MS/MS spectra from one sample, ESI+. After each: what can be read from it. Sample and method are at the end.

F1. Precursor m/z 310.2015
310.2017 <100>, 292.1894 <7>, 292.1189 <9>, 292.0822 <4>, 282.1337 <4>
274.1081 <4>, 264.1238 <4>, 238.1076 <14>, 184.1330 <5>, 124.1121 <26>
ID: By mass alone: 124.1121 C8H14N+. Retention 178 s.

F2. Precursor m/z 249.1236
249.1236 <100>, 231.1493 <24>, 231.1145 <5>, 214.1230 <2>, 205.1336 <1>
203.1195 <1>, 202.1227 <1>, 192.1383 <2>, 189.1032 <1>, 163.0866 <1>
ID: Best ion formula, uncertain: C13H17N2O3+. A better scan would help confirm this. Retention 155 s.

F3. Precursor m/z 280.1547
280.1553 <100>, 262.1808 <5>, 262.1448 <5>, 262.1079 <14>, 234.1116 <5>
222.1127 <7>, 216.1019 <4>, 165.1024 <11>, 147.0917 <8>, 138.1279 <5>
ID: Composition C15H22NO4+; not identified further. A better scan would help confirm this. Retention 172 s.

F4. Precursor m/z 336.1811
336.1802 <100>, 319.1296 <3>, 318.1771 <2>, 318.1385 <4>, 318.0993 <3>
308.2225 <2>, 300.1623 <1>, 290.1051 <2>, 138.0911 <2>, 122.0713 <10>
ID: Best ion formula, uncertain: C18H26NO5+. The call may need more than this one scan. Retention 173 s.

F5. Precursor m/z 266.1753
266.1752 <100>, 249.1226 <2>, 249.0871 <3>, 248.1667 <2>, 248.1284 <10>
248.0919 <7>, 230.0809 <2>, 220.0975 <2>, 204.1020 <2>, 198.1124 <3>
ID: Composition C15H24NO3+; not identified further. Retention 153 s.

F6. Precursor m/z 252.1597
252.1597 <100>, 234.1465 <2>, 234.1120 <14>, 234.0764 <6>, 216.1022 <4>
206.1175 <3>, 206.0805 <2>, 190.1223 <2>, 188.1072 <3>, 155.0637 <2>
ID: Best ion formula, uncertain: C14H22NO3+. Retention 166 s.

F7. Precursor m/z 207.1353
207.1354 <100> "C9H15N6+ precursor", 192.1119 <27> "C8H12N6+•", 189.1097 <3>, 164.0932 <6> "C7H10N5+ (loss of C2H5N)", 163.0859 <1>
151.0978 <4> "C7H11N4+ (loss of C2H4N2)", 149.0957 <1>, 94.0652 <2> "C6H8N+"
ID: Best ion formula, uncertain: C9H15N6+. Estimated probability 0.55. Retention 165 s.

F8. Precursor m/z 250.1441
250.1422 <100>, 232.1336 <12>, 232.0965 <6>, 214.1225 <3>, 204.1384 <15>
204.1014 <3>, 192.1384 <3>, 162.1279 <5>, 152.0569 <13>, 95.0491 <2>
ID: Mass differences fit H2O to 232.1336, 2 H2O to 214.1225, CH2O2 to 204.1384, C2H6O to 204.1014. By mass alone: 162.1279 C11H16N+, 95.0491 C6H7O+. Retention 161 s.

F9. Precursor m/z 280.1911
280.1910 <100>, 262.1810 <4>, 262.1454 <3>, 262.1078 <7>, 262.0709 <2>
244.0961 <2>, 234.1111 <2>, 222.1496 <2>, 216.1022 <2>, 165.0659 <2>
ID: Best ion formula, uncertain: C16H26NO3+. A better scan would help confirm this. Retention 166 s.

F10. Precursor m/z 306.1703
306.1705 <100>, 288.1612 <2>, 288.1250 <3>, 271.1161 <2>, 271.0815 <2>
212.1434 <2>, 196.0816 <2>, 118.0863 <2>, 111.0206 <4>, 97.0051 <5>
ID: Composition C17H24NO4+; not identified further. A better scan would help confirm this. Retention 151 s.

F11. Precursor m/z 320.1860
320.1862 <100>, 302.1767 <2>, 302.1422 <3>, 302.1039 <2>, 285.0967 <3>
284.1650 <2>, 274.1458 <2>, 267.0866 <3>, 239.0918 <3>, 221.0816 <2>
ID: Best ion formula, uncertain: C18H26NO4+. A better scan would help confirm this. Retention 168 s.

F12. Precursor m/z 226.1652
209.1385 <56> "C9H21O5+ (loss of NH3)", 208.0606 <29>, 177.1126 <4>, 165.1124 <4> "C7H17O4+ (loss of C2H7NO)", 147.1016 <12> "C7H15O3+ (*CCOCCOCCOC)"
133.0860 <30> "C6H13O3+ (loss of C3H11NO2)", 121.0860 <4> "C5H13O3+", 103.0755 <100> "C5H11O2+ (*CCOCCOC)", 89.0598 <50> "C4H9O2+"
ID: [M+NH4]+ of C9H20O5, probably COCCOCCOCCOCCO. Estimated probability 0.71. Retention 170 s.
Chance of each structure for C9H20O5 [M+NH4]+: COCCOCCOCCOCCO 0.71; not listed 0.29

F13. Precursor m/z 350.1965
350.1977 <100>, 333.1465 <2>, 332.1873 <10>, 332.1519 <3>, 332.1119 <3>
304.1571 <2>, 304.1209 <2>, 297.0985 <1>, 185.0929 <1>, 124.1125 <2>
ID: Best ion formula, uncertain: C19H28NO5+. Retention 185 s.

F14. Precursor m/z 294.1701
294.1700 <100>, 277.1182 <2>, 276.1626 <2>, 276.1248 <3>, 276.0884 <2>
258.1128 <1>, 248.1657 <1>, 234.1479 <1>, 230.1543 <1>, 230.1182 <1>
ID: Best ion formula, uncertain: C16H24NO4+. Retention 149 s.

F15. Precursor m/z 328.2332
328.2352 <6> "C14H34NO7+ precursor", 283.1754 <100> "C12H27O7+ (loss of C2H7N)", 239.1490 <5> "C10H23O6+ (loss of C4H11NO)", 195.1227 <5> "C8H19O5+", 177.1123 <26> "C8H17O4+"
133.0860 <74> "C6H13O3+", 89.0598 <87> "C4H9O2+"
ID: Tentatively CCOCCOCCOCCOCCOCCOCCO (C14H30O7, [M+NH4]+). Estimated probability 0.63. Retention 177 s.
Chance of each structure for C14H30O7 [M+NH4]+: CCOCCOCCOCCOCCOCCOCCO 0.63; not listed 0.37

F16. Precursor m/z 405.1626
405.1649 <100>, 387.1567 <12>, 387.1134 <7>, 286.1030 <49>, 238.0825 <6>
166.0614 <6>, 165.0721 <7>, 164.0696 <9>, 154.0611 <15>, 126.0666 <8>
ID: By mass alone: 154.0611 C6H8N3O2+, 126.0666 C5H8N3O+. Retention 186 s.

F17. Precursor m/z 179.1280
179.1260 <27> "C8H19O4+ precursor", 161.0953 <7>, 151.0752 <8>, 133.1012 <15>, 133.0861 <13> "C6H13O3+ (loss of C2H6O)"
133.0650 <8>, 119.0856 <8>, 117.0911 <66> "C6H13O2+ (loss of C2H6O2)", 105.0700 <15>, 89.0599 <100> "C4H9O2+ (loss of C4H10O2)"
ID: [M+H]+ of C8H18O4; a weak lead is 2-[2-(2-Ethoxyethoxy)ethoxy]ethanol, CCOCCOCCOCCO or something close to it. Estimated probability 0.56. Retention 183 s.
Chance of each structure for C8H18O4 [M+H]+: 2-[2-(2-Ethoxyethoxy)ethoxy]ethanol, CCOCCOCCOCCO 0.27; not listed 0.73

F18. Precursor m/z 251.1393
251.1395 <100> "C13H19N2O3+ precursor", 233.1287 <37> "C13H17N2O2+ (loss of H2O)", 233.0925 <34>, 215.1182 <69> "C13H15N2O+ (loss of 2 H2O)", 215.0844 <14>
205.0608 <2>, 204.0529 <3>, 200.0943 <5>, 187.1240 <3> "C12H15N2+ (loss of CH2O2 + H2O)", 152.0707 <3> "C8H10NO2+ (loss of C5H9NO)"
ID: Best ion formula, uncertain: C13H19N2O3+. Estimated probability 0.70. Retention 178 s.
Chance of each structure for C13H18N2O3 [M+H]+: Cladosin C (major tautomer), CC(C)=C1NC(=O)C(C(=N)C=CCC(C)O)=C1O 0.26; not listed 0.74

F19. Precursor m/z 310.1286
310.1288 <100> "C15H20NO6+ precursor", 292.1863 <4>, 292.1191 <9>, 282.1341 <6> "C14H20NO5+ (loss of CO)", 266.2113 <4>
266.1025 <4> "C13H16NO5+ (loss of C2H4O)", 238.1076 <17> "C12H16NO4+ (loss of C3H4O2)", 202.0858 <4> "C12H12NO2+", 184.1333 <5>, 124.1122 <29> "C8H14N+"
ID: Best ion formula, uncertain: C15H20NO6+. Estimated probability 0.79. Retention 177 s.

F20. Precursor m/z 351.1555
351.1560 <100> "C17H23N2O6+ precursor", 334.1307 <4>, 333.1866 <6>, 333.1442 <27> "C17H21N2O5+ (loss of H2O)", 333.1042 <9>
319.1291 <49> "C16H19N2O5+ (loss of CH4O)", 315.1305 <7>, 305.1458 <6>, 305.1105 <5>, 301.1184 <10> "C16H17N2O4+ (loss of CH6O2)"
ID: Best ion formula, uncertain: C17H23N2O6+. Estimated probability 0.85. Retention 183 s.

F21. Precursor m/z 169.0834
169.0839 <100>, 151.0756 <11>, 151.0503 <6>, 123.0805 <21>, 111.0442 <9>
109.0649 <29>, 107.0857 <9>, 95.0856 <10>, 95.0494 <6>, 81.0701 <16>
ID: Best ion formula, uncertain: C7H14NaO3+. Retention 178 s.

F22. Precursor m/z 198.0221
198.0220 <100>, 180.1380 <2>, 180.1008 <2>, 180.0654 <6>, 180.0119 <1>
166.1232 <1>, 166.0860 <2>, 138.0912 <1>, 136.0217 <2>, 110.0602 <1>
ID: Mass differences fit H2O to 180.0119. By mass alone: 110.0602 C6H8NO+. Retention 155 s.

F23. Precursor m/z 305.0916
305.0881 <8> "C9H23O7P2+ precursor", 287.1387 <10>, 287.1032 <8>, 218.1023 <9>, 209.0940 <25> "C8H18O4P+ (loss of CH5O3P)"
195.0781 <50> "C7H16O4P+", 191.0834 <6> "C8H16O3P+", 111.0206 <86> "C2H8O3P+", 99.0805 <11> "C6H11O+", 97.0050 <100> "CH6O3P+"
ID: Best ion formula, uncertain: C9H23O7P2+. Likely class: Organic phosphonic acids and derivatives. Estimated probability 0.89. Retention 153 s.

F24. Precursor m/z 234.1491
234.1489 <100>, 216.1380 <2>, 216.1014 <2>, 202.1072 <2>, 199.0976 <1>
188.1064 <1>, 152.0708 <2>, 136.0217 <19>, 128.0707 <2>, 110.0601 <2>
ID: Best ion formula, uncertain: C14H20NO2+. Retention 159 s.

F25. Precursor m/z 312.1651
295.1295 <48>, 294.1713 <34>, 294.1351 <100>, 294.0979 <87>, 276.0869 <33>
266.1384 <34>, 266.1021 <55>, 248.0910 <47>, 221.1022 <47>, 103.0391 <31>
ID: Best ion formula, uncertain: C12H26NO8+. This ion alone may not settle the call. Retention 157 s.

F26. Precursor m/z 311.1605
311.1607 <100> "C15H23N2O5+ precursor", 293.1497 <27> "C15H21N2O4+ (loss of H2O)", 293.1130 <12>, 275.1388 <23> "C15H19N2O3+ (loss of 2 H2O)", 249.1600 <24> "C14H21N2O2+ (loss of CH2O3)"
215.1187 <5> "C13H15N2O+ (loss of C2H8O4)", 182.0902 <5>, 179.1180 <39> "C10H15N2O+", 138.0550 <8> "C7H8NO2+", 124.0759 <5> "C7H10NO+"
ID: Best ion formula, uncertain: C15H23N2O5+. Estimated probability 0.65. Retention 162 s.

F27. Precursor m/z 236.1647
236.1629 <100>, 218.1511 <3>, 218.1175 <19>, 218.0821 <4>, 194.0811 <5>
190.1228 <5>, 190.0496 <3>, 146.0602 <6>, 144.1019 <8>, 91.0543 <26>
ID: Mass differences fit C2H6O to 190.1228. By mass alone: 144.1019 C7H14NO2+, 91.0543 C7H7+. Retention 184 s.

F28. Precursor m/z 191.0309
191.0310 <22> "C6H11N2OS2+ precursor", 138.0042 <28> "C3H8NOS2+ (loss of C3H3N)", 119.9937 <10> "C3H6NS2+ (loss of C3H5NO)", 104.0165 <5> "C3H6NOS+ (loss of C3H5NS)", 88.0217 <100> "C3H6NS+"
76.0217 <3>
ID: C6H11N2OS2+; most likely C6H10N2OS2 as [M+H]+. No structure assigned. Estimated probability 0.75. Retention 171 s.
Chance of each structure for C6H10N2OS2 [M+H]+: N#CCCSC(=S)NCCO (in silico) 0.05; CN(C)C(=S)S(=O)CCC#N (in silico) 0.05; not listed 0.90

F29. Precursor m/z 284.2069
239.1491 <100> "C10H23O6+ (loss of C2H7N)", 195.1229 <4> "C8H19O5+ (loss of C4H11NO)", 177.1122 <9>, 151.0966 <5> "C6H15O4+", 133.0860 <54> "C6H13O3+"
89.0598 <59> "C4H9O2+"
ID: Tentatively 3,6,9,12,15-Pentaoxaheptadecan-1-ol, CCOCCOCCOCCOCCOCCO (C12H26O6, [M+NH4]+). Likely class: Organooxygen compounds. Estimated probability 0.55. Retention 149 s.
Chance of each structure for C12H26O6 [M+NH4]+: 3,6,9,12,15-Pentaoxaheptadecan-1-ol, CCOCCOCCOCCOCCOCCO 0.55; not listed 0.45

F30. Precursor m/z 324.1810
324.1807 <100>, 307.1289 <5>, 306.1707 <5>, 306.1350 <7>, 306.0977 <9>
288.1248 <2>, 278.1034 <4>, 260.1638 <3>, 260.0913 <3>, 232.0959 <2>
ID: Best ion formula, uncertain: C17H26NO5+. A better scan would help confirm this. Retention 165 s.

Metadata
Source given for the study: environmental samples
Acquired on: Q Exactive
Preparation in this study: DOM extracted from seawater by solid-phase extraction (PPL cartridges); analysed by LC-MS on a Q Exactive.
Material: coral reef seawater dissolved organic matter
Extract: solid-phase extraction (PPL)
Method: Q Exactive LC-MS
Setting: coral reef
Project: DOM - Curacao Coral Reef
Accession: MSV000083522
